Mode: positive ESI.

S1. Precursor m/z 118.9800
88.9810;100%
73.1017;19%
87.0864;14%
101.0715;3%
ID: Likely inorganic or metal-containing ion. This scan alone may not settle the call. Confidence 0.78. RT 622 s.

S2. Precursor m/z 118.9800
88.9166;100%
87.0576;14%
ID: Likely inorganic or metal-containing ion. Confidence 0.65. RT 624 s.

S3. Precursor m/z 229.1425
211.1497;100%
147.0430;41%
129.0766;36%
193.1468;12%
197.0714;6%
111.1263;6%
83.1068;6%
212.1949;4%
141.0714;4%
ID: Ion formula C12H21O4+; adduct and structure open. This scan alone may not settle the call. Some main peaks are unassigned, so the spectrum may be mixed. RT 625 s.

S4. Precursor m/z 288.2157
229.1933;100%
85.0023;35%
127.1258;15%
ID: Ion formula probably C15H30NO4+. This scan alone may not settle the call. Some main peaks are unassigned, so the spectrum may be mixed. RT 624 s.

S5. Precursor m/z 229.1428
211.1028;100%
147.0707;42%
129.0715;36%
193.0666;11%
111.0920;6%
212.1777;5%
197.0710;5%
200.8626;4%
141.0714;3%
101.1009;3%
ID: Ion formula probably C12H21O4+. This scan alone may not settle the call. Some main peaks are unassigned, so the spectrum may be mixed. RT 623 s.

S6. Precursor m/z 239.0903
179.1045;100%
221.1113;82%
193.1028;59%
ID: Ion formula probably C12H15O5+. This scan alone may not settle the call. Some main peaks are unassigned, so the spectrum may be mixed. RT 624 s.

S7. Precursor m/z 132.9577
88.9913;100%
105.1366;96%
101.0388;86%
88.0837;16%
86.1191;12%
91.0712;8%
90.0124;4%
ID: Likely inorganic or metal-containing ion. This scan alone may not settle the call. Confidence 0.69. RT 622 s.

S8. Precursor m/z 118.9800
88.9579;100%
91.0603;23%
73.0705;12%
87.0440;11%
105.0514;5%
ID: Likely inorganic or metal-containing ion. This scan alone may not settle the call. Confidence 0.78. RT 623 s.

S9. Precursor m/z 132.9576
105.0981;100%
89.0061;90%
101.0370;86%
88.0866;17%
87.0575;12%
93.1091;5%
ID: Likely inorganic or metal-containing ion. This scan alone may not settle the call. Confidence 0.69. RT 624 s.

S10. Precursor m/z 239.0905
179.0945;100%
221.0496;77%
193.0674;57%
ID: Ion formula probably C12H15O5+. This scan alone may not settle the call. Some main peaks are unassigned, so the spectrum may be mixed. RT 622 s.

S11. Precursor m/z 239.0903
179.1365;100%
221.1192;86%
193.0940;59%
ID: Ion formula probably C12H15O5+. This scan alone may not settle the call. Some main peaks are unassigned, so the spectrum may be mixed. RT 623 s.

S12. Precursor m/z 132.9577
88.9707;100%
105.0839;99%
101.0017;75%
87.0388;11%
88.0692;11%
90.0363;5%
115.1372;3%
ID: Likely inorganic or metal-containing ion. This scan alone may not settle the call. Confidence 0.72. RT 623 s.

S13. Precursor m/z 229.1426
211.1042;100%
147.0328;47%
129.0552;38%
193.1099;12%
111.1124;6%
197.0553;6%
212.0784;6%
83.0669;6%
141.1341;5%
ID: Ion formula probably C12H21O4+. This scan alone may not settle the call. Some main peaks are unassigned, so the spectrum may be mixed. RT 624 s.

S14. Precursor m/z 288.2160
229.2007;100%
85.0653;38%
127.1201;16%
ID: Ion formula probably C15H30NO4+. This scan alone may not settle the call. Some main peaks are unassigned, so the spectrum may be mixed. RT 623 s.

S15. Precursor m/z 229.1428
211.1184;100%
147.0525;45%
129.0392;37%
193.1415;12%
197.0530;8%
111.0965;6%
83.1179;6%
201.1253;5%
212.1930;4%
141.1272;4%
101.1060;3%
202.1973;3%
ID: Ion formula C12H21O4+; adduct and structure open. This scan alone may not settle the call. Some main peaks are unassigned, so the spectrum may be mixed. RT 622 s.

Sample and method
Mass spectrometer: LTQ Orbitrap Velos (Thermo Scientific)
Study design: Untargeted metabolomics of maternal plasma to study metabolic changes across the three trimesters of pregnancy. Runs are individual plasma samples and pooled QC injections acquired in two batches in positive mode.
Run type: pooled QC
Dataset: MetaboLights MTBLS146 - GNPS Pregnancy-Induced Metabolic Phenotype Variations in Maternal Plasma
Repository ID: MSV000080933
